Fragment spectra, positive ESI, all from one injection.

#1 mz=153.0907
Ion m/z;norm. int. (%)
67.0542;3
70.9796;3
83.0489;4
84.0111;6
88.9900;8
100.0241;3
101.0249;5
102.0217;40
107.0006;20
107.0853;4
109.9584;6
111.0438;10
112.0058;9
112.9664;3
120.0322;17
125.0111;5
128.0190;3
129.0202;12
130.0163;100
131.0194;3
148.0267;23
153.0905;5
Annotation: The ion is C9H13O2+. This scan alone may not settle the call. Much of the strong signal is not assigned to this ion. Elutes at 14 s.

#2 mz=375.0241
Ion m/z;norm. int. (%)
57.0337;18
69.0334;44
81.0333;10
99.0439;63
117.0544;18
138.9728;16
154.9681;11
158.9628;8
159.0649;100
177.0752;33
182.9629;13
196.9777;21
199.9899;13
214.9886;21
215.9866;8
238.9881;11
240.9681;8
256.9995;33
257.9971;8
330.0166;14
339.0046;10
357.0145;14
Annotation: Candidate ion formulas, none certain: C11H13N4O7P2+, score 0.45. Mass differences fit H2O to 357.0145. Small ions: 159.0649 C7H11O4+, 117.0544 C5H9O3+, 99.0439 C5H7O2+, 81.0333 C5H5O+, 69.0334 C4H5O+, 57.0337 C3H5O+. Elutes at 22 s.

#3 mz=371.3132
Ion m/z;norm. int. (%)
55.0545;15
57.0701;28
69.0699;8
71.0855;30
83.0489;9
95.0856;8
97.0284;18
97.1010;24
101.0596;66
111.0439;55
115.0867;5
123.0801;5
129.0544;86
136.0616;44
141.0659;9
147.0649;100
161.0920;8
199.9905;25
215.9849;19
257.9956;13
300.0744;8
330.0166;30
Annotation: Likely Di(2-ethylhexyl) adipate, CCCCC(CC)COC(=O)CCCCC(=O)OCC(CC)CCCC (C22H42O4, [M+H]+). Likely class: Fatty Acyls. Estimated probability 0.84. Elutes at 22 s.
Peak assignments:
147.0649 C6H11O4+
129.0544 C6H9O3+
123.0801 C8H11O+
111.0439 C6H7O2+
101.0596 C5H9O2+
97.1010 C7H13+
97.0284 C5H5O2+
95.0856 C7H11+
83.0489 C5H7O+
71.0855 C5H11+
69.0699 C5H9+
57.0701 C4H9+ from *CCCC
55.0545 C4H7+
Structure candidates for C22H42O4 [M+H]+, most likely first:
Di(2-ethylhexyl) adipate, CCCCC(CC)COC(=O)CCCCC(=O)OCC(CC)CCCC (84%)
something else (16%)

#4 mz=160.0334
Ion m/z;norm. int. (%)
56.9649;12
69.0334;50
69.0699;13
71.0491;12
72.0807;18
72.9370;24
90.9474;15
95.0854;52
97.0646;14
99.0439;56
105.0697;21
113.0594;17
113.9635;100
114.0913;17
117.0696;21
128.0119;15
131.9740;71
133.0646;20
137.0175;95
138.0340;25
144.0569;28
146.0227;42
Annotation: Not annotated. Elutes at 84 s.

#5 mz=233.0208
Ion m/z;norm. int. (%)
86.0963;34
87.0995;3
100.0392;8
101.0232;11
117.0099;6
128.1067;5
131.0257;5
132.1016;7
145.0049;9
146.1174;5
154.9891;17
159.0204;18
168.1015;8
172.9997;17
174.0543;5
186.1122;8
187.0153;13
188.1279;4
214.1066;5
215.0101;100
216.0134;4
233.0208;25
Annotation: Mass differences fit H2O to 215.0101, CH2O2 to 187.0153, C2H4O2 to 172.9997, C2H2O3 to 159.0204. Small ions: 101.0232 C4H5O3+, 100.0392 C4H6NO2+. Elutes at 158 s.

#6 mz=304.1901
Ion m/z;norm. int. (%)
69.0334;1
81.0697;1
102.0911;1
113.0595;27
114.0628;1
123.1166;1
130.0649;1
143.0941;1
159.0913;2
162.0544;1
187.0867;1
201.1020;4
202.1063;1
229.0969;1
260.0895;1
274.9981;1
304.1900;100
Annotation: Best ion formula, uncertain: C18H26NO3+. Estimated probability 0.64. Elutes at 173 s.
Peak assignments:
304.1900 precursor
113.0595 C6H9O2+

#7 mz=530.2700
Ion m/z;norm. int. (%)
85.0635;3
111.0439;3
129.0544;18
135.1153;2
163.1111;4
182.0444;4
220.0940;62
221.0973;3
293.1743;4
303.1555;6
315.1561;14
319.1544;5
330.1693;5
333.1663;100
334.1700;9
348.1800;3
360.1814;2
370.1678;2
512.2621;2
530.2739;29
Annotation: Best ion formula, uncertain: C27H41NNaO8+. This ion alone may not settle the call. Estimated probability 0.74. Elutes at 219 s.
Peak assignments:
530.2739 precursor
333.1663 C17H26NaO5+
330.1693 C19H24NO4+
315.1561 C17H24NaO4+
303.1555 C16H24NaO4+
220.0940 C10H15NNaO3+
182.0444 C8H8NO4+
163.1111 C11H15O+
129.0544 C6H9O3+

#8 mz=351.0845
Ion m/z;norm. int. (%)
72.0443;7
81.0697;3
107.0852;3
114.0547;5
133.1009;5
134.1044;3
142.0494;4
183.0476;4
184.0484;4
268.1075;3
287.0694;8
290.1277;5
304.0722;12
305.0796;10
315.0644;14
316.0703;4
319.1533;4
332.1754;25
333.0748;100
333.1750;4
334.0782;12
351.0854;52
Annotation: C20H15O6+; most likely C20H14O6 as [M+H]+. No structure assigned. This scan alone may not settle the call. Estimated probability 0.78. Elutes at 224 s.
Peak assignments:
351.0854 precursor
333.0748 C20H13O5+ (H2O lost)
315.0644 C20H11O4+ (2 H2O lost)
305.0796 C19H13O4+ (CH2O2 lost)
304.0722 C19H12O4+•
287.0694 C19H11O3+ (CH2O2 + H2O lost)
Structure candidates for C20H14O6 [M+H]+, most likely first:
Stemphyltoxin II, O=C1CCC2(O)c3c(ccc(O)c31)-c1ccc(O)c3c1C2C1OC1C3=O (8%)
O=C1C=Cc2c3c4c(c(O)ccc4c4ccc(O)c1c24)C(O)C(O)C3O (7%)
Alteichin, O=C1CC(O)C2c3c(ccc(O)c31)-c1ccc(O)c3c1C2(O)C=CC3=O (3%)
something else (82%)

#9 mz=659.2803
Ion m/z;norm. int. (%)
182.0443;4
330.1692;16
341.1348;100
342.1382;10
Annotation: Best ion formula, uncertain: C36H44NaO10+. Estimated probability 0.52. Elutes at 228 s.
Peak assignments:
341.1348 C18H22NaO5+

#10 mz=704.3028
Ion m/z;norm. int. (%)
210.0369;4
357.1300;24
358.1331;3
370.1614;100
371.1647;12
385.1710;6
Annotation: Candidate ion formulas, none certain: C37H47NNaO11+, score 0.42. Elutes at 230 s.

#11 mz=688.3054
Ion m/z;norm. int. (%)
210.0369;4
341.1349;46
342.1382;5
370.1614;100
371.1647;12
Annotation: Candidate ion formulas, none certain: C37H47NNaO10+, score 0.10. Elutes at 232 s.

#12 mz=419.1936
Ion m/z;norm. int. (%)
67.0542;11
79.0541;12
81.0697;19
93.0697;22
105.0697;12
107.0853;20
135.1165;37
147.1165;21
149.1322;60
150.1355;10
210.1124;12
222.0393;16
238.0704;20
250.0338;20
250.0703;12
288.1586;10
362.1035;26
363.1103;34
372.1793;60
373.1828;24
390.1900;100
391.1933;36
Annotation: Best ion formula, uncertain: C23H28N2NaO4+. This scan alone may not settle the call. Estimated probability 0.68. Elutes at 309 s.
Peak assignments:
390.1900 C22H27N2NaO3+•
372.1793 C22H25N2NaO2+•
288.1586 C17H22NO3+
250.0703 C13H11N2NaO2+•
250.0338 C12H7N2NaO3+•
238.0704 C12H11N2NaO2+•
222.0393 C11H7N2NaO2+•
210.1124 C11H16NO3+
149.1322 C11H17+
147.1165 C11H15+
135.1165 C10H15+
107.0853 C8H11+
105.0697 C8H9+
93.0697 C7H9+
81.0697 C6H9+
79.0541 C6H7+
67.0542 C5H7+

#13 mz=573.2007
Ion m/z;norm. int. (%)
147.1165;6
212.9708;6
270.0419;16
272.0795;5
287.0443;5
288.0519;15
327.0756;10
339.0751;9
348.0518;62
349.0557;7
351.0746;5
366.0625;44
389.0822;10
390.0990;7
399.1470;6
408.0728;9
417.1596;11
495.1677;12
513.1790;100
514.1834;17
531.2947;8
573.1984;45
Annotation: Mass differences fit C2H4O2 to 513.1790. Small ions: 147.1165 C11H15+. Elutes at 311 s.

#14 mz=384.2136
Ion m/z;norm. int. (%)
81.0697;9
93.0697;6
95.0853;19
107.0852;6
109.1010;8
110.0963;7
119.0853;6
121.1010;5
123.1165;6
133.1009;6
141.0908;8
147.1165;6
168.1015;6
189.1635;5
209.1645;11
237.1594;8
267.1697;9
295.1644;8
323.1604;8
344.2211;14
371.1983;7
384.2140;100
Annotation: Best ion formula, uncertain: C18H35KNO5+. This ion alone may not settle the call. Estimated probability 0.50. Elutes at 315 s.
Peak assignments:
384.2140 precursor
323.1604 C16H28KO4+ (C2H7NO lost)
189.1635 C14H21+
168.1015 C9H14NO2+
147.1165 C11H15+
141.0908 C8H13O2+
133.1009 C10H13+
123.1165 C9H15+
121.1010 C9H13+
119.0853 C9H11+
110.0963 C7H12N+
109.1010 C8H13+
107.0852 C8H11+
95.0853 C7H11+
93.0697 C7H9+
81.0697 C6H9+

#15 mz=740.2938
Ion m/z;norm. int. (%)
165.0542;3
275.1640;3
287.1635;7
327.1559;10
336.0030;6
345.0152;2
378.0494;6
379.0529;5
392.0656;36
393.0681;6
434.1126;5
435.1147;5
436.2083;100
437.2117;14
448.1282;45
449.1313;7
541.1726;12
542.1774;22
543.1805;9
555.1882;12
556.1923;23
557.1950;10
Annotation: Best ion formula, uncertain: C44H42N3O8+. This ion alone may not settle the call. Elutes at 318 s.

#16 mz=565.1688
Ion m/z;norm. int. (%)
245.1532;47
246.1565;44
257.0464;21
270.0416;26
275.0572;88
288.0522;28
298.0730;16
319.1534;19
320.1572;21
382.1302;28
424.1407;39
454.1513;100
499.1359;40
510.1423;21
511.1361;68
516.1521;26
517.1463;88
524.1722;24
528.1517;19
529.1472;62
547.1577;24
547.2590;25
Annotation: Mass differences fit H2O to 547.1577, 2 H2O to 529.1472. Elutes at 349 s.

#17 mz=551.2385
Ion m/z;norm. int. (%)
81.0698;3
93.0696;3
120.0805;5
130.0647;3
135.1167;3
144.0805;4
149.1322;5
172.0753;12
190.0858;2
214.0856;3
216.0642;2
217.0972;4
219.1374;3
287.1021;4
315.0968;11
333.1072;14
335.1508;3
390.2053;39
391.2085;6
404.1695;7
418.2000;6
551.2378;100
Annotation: Candidate ion formulas, none certain: C30H35N2O8+, score 0.28. Small ions: 149.1322 C11H17+, 144.0805 C10H10N+, 135.1167 C10H15+, 130.0647 C9H8N+, 120.0805 C8H10N+, 93.0696 C7H9+, 81.0698 C6H9+. Elutes at 354 s.

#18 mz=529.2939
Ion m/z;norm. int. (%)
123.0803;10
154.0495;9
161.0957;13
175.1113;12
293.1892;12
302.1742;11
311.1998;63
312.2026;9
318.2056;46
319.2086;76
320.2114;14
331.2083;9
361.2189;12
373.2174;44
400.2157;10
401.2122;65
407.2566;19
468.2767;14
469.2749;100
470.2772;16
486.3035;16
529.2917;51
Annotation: Best ion formula, uncertain: C34H41O5+. This ion alone may not settle the call. Elutes at 360 s.

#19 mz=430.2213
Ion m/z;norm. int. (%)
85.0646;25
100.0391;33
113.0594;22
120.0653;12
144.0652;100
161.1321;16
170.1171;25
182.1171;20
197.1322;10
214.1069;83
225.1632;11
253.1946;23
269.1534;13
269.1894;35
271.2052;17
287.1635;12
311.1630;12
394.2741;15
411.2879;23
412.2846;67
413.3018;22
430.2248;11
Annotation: Best ion formula, uncertain: C24H32NO6+. Estimated probability 0.60. Elutes at 365 s.
Peak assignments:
430.2248 precursor
311.1630 C20H23O3+
287.1635 C18H23O3+
271.2052 C19H27O+
269.1894 C19H25O+
269.1534 C18H21O2+
253.1946 C19H25+
225.1632 C17H21+
214.1069 C10H16NO4+
197.1322 C15H17+
182.1171 C10H16NO2+
170.1171 C9H16NO2+
161.1321 C12H17+
144.0652 C6H10NO3+
120.0653 C4H10NO3+
113.0594 C6H9O2+
100.0391 C4H6NO2+
85.0646 C5H9O+

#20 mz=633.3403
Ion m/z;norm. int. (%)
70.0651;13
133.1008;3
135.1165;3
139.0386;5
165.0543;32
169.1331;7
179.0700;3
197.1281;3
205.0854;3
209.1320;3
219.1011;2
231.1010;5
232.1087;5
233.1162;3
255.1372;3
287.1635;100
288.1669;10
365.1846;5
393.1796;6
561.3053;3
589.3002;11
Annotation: Small ions: 169.1331 C9H17N2O+, 139.0386 C7H7O3+, 70.0651 C4H8N+. Elutes at 369 s.

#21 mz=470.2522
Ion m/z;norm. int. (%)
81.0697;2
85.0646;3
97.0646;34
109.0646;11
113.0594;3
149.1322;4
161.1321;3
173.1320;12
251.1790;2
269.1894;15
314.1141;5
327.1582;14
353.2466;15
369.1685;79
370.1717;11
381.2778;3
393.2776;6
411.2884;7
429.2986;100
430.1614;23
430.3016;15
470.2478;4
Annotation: The ion is C27H36NO6+. This scan alone may not settle the call. Estimated probability 0.93. Elutes at 379 s.
Peak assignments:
470.2478 precursor
369.1685 C22H25O5+
353.2466 C24H33O2+
327.1582 C20H23O4+
269.1894 C19H25O+
173.1320 C13H17+
149.1322 C11H17+
109.0646 C7H9O+
97.0646 C6H9O+

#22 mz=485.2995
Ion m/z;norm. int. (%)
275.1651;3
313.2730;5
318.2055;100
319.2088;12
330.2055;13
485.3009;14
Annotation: C28H41N2O5+; most likely C28H40N2O5 as [M+H]+. No structure assigned. Estimated probability 0.77. Elutes at 396 s.
Peak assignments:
485.3009 precursor
330.2055 C20H28NO3+
318.2055 C19H28NO3+
Structure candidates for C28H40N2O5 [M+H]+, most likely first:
CCC1CN2CCc3cc(OC)c(OC)c(O)c3C2CC1CC1NCCC2CC(=O)C(OC)=CC21 (in silico) (8%)
CCC1CN2CCc3c(cc(OC)c(OC)c3O)C2CC1CC1NCCC2CC(=O)C(OC)=CC21 (in silico) (6%)
something else (86%)

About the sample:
Sample origin: Alternaria
MS platform: Q Exactive
Preparation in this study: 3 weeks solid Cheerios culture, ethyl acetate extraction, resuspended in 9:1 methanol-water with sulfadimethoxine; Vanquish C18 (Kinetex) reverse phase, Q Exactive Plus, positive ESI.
Time: 3 weeks
Material: fungal culture extract
Method: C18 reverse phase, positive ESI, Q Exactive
Extract: ethyl acetate
Title: Chemical and Genetic Fungal Diversity
MassIVE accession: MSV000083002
